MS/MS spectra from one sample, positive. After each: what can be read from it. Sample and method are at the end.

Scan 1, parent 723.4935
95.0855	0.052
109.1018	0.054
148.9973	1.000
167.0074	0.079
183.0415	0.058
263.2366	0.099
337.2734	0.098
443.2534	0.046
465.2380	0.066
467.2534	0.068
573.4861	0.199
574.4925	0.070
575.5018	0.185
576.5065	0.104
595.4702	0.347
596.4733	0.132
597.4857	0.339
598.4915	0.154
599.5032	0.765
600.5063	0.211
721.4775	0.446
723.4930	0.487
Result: Best ion formula, uncertain: C41H72O8P+. This scan alone may not settle the call. Elutes at 637 s.

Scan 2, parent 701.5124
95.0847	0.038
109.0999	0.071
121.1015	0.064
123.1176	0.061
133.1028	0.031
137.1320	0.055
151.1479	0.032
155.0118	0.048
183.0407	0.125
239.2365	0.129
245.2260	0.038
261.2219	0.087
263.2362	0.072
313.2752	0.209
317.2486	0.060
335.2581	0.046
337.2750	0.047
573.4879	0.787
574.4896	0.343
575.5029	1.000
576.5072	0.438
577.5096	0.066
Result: Tentatively 1-palmitoyl-2-linoleoyl-glycero-3-phosphoethanol, CCCCCC=CCC=CCCCCCCCC(=O)OC(COC(=O)CCCCCCCCCCCCCCC)COP(=O)(O)OCC or a related isomer (C39H73O8P, [M+H]+). Elutes at 637 s.
Peak formulas, by exact mass: m/z 121.1015 C9H13+; m/z 123.1176 C9H15+; m/z 137.1320 C10H17+; m/z 183.0407 C5H12O5P+; m/z 239.2365 C16H31O+; m/z 261.2219 C18H29O+; m/z 263.2362 C18H31O+; m/z 335.2581 C21H35O3+; m/z 573.4879 C37H65O4+; m/z 575.5029 C37H67O4+
Chance of each structure for C39H73O8P [M+H]+: 1-palmitoyl-2-linoleoyl-glycero-3-phosphoethanol, CCCCCC=CCC=CCCCCCCCC(=O)OC(COC(=O)CCCCCCCCCCCCCCC)COP(=O)(O)OCC: 54%; CCCCCC=CCC=CCCCCCCCC(=O)OCC(COP(=O)(O)OCC)OC(=O)CCCCCCCCCCCCCCC: 13%; CCCCCC=CCC=CCCCCCCCC(=O)OC(COC(=O)C(C)CCCCCCCCCCCCC)COP(=O)(O)OCC: 3%; other: 30%

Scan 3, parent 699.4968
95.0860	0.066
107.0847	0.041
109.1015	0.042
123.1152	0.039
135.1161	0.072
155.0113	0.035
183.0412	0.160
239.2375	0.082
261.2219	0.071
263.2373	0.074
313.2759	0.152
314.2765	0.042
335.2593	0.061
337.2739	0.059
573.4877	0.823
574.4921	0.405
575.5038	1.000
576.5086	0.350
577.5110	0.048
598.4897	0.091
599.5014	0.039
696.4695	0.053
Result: Tentatively CCC=CCC=CCC=CCCCCCCCC(=O)OC(COC(=O)CCCCCCCCCCCCCCC)COP(=O)(O)OCC or a related isomer (C39H71O8P, [M+H]+). Elutes at 634 s.
Peak formulas, by exact mass: m/z 95.0860 C7H11+; m/z 107.0847 C8H11+; m/z 109.1015 C8H13+; m/z 135.1161 C10H15+; m/z 183.0412 C5H12O5P+; m/z 239.2375 C16H31O+; m/z 261.2219 C18H29O+; m/z 263.2373 C18H31O+; m/z 337.2739 C21H37O3+; m/z 573.4877 C37H65O4+; m/z 575.5038 C37H67O4+
Chance of each structure for C39H71O8P [M+H]+: CCC=CCC=CCC=CCCCCCCCC(=O)OC(COC(=O)CCCCCCCCCCCCCCC)COP(=O)(O)OCC: 65%; other: 35%

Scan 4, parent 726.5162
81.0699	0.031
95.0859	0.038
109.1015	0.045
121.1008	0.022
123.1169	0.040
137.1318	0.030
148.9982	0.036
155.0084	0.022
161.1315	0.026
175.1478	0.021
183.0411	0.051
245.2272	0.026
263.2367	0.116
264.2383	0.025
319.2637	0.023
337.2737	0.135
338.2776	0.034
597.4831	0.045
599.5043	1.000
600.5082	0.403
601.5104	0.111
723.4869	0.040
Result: Tentatively CCC=CCC=CCC=CCCCCCC(=O)OC(COC(=O)CCCCCCCCCC=CCCCCCCCC)COP(=O)(O)OCC or a related isomer (C41H73O8P, [M+H]+). What was isolated is the M+1 isotope of that ion. Elutes at 604 s.

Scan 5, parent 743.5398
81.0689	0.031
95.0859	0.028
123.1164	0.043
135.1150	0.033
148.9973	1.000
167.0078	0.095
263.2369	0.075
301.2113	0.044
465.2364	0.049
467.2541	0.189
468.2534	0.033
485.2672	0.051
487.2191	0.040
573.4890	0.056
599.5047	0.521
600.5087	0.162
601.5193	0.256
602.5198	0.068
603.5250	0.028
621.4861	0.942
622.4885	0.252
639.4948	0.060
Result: Best ion formula, uncertain: C41H77NO8P+. What was isolated is the M+1 isotope of that ion. Elutes at 596 s.

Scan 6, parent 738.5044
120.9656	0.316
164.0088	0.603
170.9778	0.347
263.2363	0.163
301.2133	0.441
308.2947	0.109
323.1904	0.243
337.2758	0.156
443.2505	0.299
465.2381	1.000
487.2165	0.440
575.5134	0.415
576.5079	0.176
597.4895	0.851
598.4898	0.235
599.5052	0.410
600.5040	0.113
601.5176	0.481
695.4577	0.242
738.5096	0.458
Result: C39H74NNaO8P+; most likely C39H74NO8P as [M+Na]+. No structure assigned. Elutes at 616 s.

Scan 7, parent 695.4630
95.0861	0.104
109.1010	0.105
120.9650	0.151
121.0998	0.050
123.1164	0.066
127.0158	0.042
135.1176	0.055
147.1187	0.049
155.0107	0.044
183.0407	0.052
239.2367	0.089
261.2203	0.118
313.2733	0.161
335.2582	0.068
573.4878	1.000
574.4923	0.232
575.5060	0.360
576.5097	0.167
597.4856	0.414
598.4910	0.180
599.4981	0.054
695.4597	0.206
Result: Ion formula C37H69NaO8P+; adduct and structure open. This scan alone may not settle the call. Elutes at 610 s.

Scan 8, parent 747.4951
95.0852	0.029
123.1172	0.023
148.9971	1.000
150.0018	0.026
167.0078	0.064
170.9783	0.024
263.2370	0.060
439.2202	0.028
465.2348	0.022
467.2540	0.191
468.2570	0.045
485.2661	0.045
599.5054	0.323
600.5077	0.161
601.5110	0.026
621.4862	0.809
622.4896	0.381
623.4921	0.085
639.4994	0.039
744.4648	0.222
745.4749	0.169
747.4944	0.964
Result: Tentatively CCCCCC=CCC=CCCCCCCCC(=O)OCC(COP(=O)(O)OCC)OC(=O)CCCCCCCC=CCC=CCCCCC or a related isomer (C41H73O8P, [M+Na]+). Elutes at 623 s.
Peak formulas, by exact mass: m/z 148.9971 C2H7NaO4P+; m/z 167.0078 C2H9NaO5P+; m/z 263.2370 C18H31O+; m/z 485.2661 C25H42O7P+; m/z 747.4944 C41H73NaO8P+ precursor
Chance of each structure for C41H73O8P [M+Na]+: CCCCCC=CCC=CCCCCCCCC(=O)OCC(COP(=O)(O)OCC)OC(=O)CCCCCCCC=CCC=CCCCCC: 52%; CCCC=CCC=CCCCCCCCC(=O)OCC(COP(=O)(O)OCC)OC(=O)CCCCCCCCCC=CCC=CCCCCC: 7%; CCCCC=CCC=CCCCCCCCC(=O)OCC(COP(=O)(O)OCC)OC(=O)CCCCCCCC=CCC=CCCCCCC: 3%; other: 38%

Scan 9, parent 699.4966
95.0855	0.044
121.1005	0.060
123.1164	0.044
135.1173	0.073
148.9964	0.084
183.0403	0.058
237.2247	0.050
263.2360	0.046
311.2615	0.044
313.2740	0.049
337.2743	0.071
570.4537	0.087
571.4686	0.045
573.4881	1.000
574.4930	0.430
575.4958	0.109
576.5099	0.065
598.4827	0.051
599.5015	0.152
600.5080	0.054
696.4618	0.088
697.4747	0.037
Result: Tentatively CCC=CCC=CCC=CCCCCCCCC(=O)OC(COC(=O)CCCCCCCCCCCCCCC)COP(=O)(O)OCC or a related isomer (C39H71O8P, [M+H]+). Elutes at 586 s.
Peak formulas, by exact mass: m/z 95.0855 C7H11+; m/z 121.1005 C9H13+; m/z 123.1164 C9H15+; m/z 135.1173 C10H15+; m/z 263.2360 C18H31O+; m/z 313.2740 C19H37O3+; m/z 337.2743 C21H37O3+; m/z 573.4881 C37H65O4+; m/z 599.5015 C39H67O4+
Chance of each structure for C39H71O8P [M+H]+: CCC=CCC=CCC=CCCCCCCCC(=O)OC(COC(=O)CCCCCCCCCCCCCCC)COP(=O)(O)OCC: 65%; CCC=CCC=CCC=CCCCCCCCC(=O)OCC(COP(=O)(O)OCC)OC(=O)CCCCCCCCCCCCCCC (in silico): 4%; other: 31%

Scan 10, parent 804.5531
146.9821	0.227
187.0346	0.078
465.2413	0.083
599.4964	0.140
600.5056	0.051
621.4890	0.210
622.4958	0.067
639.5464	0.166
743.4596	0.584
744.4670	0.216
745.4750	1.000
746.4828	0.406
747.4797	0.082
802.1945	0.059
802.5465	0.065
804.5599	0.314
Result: A weak lead: PC 36:4, C44H80NO8P, [M+Na]+. Elutes at 640 s.
Peak formulas, by exact mass: m/z 146.9821 C2H5NaO4P+; m/z 621.4890 C41H65O4+; m/z 745.4750 C41H71NaO8P+; m/z 746.4828 C41H72NaO8P+•; m/z 804.5599 C44H80NNaO8P+ precursor

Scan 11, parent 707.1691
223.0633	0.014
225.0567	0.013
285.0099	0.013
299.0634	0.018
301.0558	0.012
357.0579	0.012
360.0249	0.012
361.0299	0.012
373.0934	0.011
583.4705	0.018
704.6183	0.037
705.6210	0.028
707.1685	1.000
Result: Likely siloxane background ion. This scan alone may not settle the call. Elutes at 601 s.

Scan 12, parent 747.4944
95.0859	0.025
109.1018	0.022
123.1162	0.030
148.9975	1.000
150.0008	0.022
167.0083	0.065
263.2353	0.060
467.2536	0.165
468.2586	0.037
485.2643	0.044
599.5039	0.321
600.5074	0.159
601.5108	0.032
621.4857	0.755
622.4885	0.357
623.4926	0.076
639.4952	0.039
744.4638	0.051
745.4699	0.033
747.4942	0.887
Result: Tentatively CCCCCC=CCC=CCCCCCCCC(=O)OCC(COP(=O)(O)OCC)OC(=O)CCCCCCCC=CCC=CCCCCC or a related isomer (C41H73O8P, [M+Na]+). Likely class: Glycerophospholipids. Elutes at 592 s.
Peak formulas, by exact mass: m/z 148.9975 C2H7NaO4P+; m/z 167.0083 C2H9NaO5P+; m/z 599.5039 C39H67O4+; m/z 747.4942 C41H73NaO8P+ precursor
Chance of each structure for C41H73O8P [M+Na]+: CCCCCC=CCC=CCCCCCCCC(=O)OCC(COP(=O)(O)OCC)OC(=O)CCCCCCCC=CCC=CCCCCC: 52%; CCCC=CCC=CCCCCCCCC(=O)OCC(COP(=O)(O)OCC)OC(=O)CCCCCCCCCC=CCC=CCCCCC: 7%; CCCCC=CCC=CCCCCCCCC(=O)OCC(COP(=O)(O)OCC)OC(=O)CCCCCCCC=CCC=CCCCCCC: 3%; other: 38%

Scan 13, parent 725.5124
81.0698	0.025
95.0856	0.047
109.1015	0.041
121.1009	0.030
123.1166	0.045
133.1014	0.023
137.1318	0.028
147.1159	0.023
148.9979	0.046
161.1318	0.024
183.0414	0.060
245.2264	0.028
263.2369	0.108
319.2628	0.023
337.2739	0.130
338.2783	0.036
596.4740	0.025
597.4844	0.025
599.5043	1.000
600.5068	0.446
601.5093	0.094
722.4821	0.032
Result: C41H74O8P+; most likely C41H73O8P as [M+H]+. No structure assigned. Elutes at 593 s.
Peak formulas, by exact mass: m/z 95.0856 C7H11+; m/z 109.1015 C8H13+; m/z 123.1166 C9H15+; m/z 183.0414 C5H12O5P+; m/z 263.2369 C18H31O+; m/z 337.2739 C21H37O3+; m/z 599.5043 C39H67O4+
Chance of each structure for C41H73O8P [M+H]+: CCCCCC=CCC=CCCCCCCCC(=O)OCC(COP(=O)(O)OCC)OC(=O)CCCCCCCC=CCC=CCCCCC: 30%; CCC=CCC=CCC=CCCCCCCCCCC(=O)OC(COC(=O)CCCCCCCC=CCCCCCC)COP(=O)(O)OCC: 9%; other: 61%

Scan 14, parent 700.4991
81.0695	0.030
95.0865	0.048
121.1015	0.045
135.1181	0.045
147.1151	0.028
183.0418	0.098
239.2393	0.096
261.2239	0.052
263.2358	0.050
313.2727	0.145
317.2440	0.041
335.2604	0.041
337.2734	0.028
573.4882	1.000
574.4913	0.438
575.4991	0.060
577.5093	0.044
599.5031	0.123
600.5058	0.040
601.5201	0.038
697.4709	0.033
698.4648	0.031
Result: Tentatively CCC=CCC=CCC=CCCCCCCCC(=O)OC(COC(=O)CCCCCCCCCCCCCCC)COP(=O)(O)OCC or a related isomer (C39H71O8P, [M+H]+). What was isolated is the M+1 isotope of that ion. Elutes at 593 s.

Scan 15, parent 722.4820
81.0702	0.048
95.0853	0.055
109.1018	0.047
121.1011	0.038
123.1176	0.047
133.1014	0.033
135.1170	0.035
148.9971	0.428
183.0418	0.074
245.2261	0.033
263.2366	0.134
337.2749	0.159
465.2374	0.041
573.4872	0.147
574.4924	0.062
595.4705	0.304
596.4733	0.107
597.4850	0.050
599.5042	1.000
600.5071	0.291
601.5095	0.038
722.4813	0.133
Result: Best ion formula, uncertain: C39H71NaO8P+. What was isolated is the M+1 isotope of that ion. Elutes at 599 s.

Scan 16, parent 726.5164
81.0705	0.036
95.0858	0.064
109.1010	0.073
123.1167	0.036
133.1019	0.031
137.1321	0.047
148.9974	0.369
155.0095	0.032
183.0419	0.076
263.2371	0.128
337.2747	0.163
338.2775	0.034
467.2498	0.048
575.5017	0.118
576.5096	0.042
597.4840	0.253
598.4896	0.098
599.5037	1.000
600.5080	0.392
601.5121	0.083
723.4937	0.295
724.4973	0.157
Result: Best ion formula, uncertain: C41H74O8P+. What was isolated is the M+1 isotope of that ion. Elutes at 630 s.

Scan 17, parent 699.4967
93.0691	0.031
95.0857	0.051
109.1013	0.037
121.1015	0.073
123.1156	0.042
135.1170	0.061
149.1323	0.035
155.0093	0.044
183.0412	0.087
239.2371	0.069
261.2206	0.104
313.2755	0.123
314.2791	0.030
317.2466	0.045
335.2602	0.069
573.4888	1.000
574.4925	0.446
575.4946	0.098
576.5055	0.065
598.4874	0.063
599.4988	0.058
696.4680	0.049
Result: Tentatively CCC=CCC=CCC=CCCCCCCCC(=O)OC(COC(=O)CCCCCCCCCCCCCCC)COP(=O)(O)OCC or a related isomer (C39H71O8P, [M+H]+). Likely class: Glycerophospholipids. Elutes at 605 s.
Peak formulas, by exact mass: m/z 95.0857 C7H11+; m/z 121.1015 C9H13+; m/z 135.1170 C10H15+; m/z 155.0093 C3H8O5P+; m/z 183.0412 C5H12O5P+; m/z 239.2371 C16H31O+; m/z 261.2206 C18H29O+; m/z 317.2466 C21H33O2+; m/z 573.4888 C37H65O4+
Chance of each structure for C39H71O8P [M+H]+: CCC=CCC=CCC=CCCCCCCCC(=O)OC(COC(=O)CCCCCCCCCCCCCCC)COP(=O)(O)OCC: 67%; CCC=CCC=CCC=CCCCCCCCC(=O)OCC(COP(=O)(O)OCC)OC(=O)CCCCCCCCCCCCCCC (in silico): 4%; other: 29%

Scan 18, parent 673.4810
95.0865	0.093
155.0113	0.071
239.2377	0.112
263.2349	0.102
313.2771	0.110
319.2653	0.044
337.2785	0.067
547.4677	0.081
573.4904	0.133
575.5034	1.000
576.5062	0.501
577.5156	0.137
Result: Ion formula C37H70O8P+; adduct and structure open. This scan alone may not settle the call. Elutes at 616 s.

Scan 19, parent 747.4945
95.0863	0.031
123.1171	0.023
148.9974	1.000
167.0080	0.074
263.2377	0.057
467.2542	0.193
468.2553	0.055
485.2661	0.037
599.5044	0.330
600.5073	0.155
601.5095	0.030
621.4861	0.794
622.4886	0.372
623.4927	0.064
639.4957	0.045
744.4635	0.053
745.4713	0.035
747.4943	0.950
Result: Tentatively CCCCCC=CCC=CCCCCCCCC(=O)OCC(COP(=O)(O)OCC)OC(=O)CCCCCCCC=CCC=CCCCCC or a related isomer (C41H73O8P, [M+Na]+). Elutes at 591 s.
Peak formulas, by exact mass: m/z 148.9974 C2H7NaO4P+; m/z 167.0080 C2H9NaO5P+; m/z 599.5044 C39H67O4+; m/z 747.4943 C41H73NaO8P+ precursor
Chance of each structure for C41H73O8P [M+Na]+: CCCCCC=CCC=CCCCCCCCC(=O)OCC(COP(=O)(O)OCC)OC(=O)CCCCCCCC=CCC=CCCCCC: 52%; CCCC=CCC=CCCCCCCCC(=O)OCC(COP(=O)(O)OCC)OC(=O)CCCCCCCCCC=CCC=CCCCCC: 7%; CCCCC=CCC=CCCCCCCCC(=O)OCC(COP(=O)(O)OCC)OC(=O)CCCCCCCC=CCC=CCCCCCC: 3%; other: 38%

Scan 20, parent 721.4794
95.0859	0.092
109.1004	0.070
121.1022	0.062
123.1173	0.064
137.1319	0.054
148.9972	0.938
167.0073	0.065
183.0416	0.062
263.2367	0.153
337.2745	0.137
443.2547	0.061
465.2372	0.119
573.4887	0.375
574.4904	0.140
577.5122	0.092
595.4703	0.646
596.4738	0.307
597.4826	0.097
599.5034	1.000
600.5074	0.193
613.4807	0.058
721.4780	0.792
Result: Best ion formula, uncertain: C39H71NaO8P+. Elutes at 602 s.
Peak formulas, by exact mass: m/z 95.0859 C7H11+; m/z 109.1004 C8H13+; m/z 123.1173 C9H15+; m/z 137.1319 C10H17+; m/z 148.9972 C2H7NaO4P+; m/z 167.0073 C2H9NaO5P+; m/z 263.2367 C18H31O+; m/z 443.2547 C23H40O6P+; m/z 465.2372 C23H39NaO6P+; m/z 573.4887 C37H65O4+; m/z 597.4826 C37H66NaO4+; m/z 721.4780 C39H71NaO8P+ precursor

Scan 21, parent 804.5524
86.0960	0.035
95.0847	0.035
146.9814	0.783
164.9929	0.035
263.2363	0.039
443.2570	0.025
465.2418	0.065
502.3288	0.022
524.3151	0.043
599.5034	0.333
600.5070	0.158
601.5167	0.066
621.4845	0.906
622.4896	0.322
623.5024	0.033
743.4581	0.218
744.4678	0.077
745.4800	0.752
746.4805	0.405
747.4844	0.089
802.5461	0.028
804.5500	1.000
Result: A weak lead: PC 36:4, C44H80NO8P, [M+Na]+. Elutes at 603 s.
Peak formulas, by exact mass: m/z 146.9814 C2H5NaO4P+; m/z 263.2363 C18H31O+; m/z 599.5034 C39H67O4+

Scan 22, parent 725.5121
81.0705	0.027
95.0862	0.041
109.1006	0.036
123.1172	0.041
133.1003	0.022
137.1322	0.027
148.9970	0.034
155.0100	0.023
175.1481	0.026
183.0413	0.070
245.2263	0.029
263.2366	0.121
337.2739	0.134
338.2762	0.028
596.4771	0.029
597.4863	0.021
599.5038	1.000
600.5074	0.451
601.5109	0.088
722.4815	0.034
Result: C41H74O8P+; most likely C41H73O8P as [M+H]+. No structure assigned. Elutes at 591 s.
Peak formulas, by exact mass: m/z 95.0862 C7H11+; m/z 123.1172 C9H15+; m/z 183.0413 C5H12O5P+; m/z 263.2366 C18H31O+; m/z 337.2739 C21H37O3+; m/z 599.5038 C39H67O4+
Chance of each structure for C41H73O8P [M+H]+: CCCCCC=CCC=CCCCCCCCC(=O)OCC(COP(=O)(O)OCC)OC(=O)CCCCCCCC=CCC=CCCCCC: 30%; CCC=CCC=CCC=CCCCCCCCCCC(=O)OC(COC(=O)CCCCCCCC=CCCCCCC)COP(=O)(O)OCC: 9%; other: 61%

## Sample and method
Source given for the study: food metagenome
Instrument: maXis
Study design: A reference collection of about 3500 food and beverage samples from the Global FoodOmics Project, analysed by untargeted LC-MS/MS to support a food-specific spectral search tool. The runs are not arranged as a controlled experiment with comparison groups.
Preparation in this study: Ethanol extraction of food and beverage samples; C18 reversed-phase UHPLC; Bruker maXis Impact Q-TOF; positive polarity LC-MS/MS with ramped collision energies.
Material: food and beverage
Method: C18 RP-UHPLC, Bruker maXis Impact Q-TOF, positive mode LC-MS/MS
Extract: ethanol
Data set: Global Foodomics dataset 3500
Keywords: food
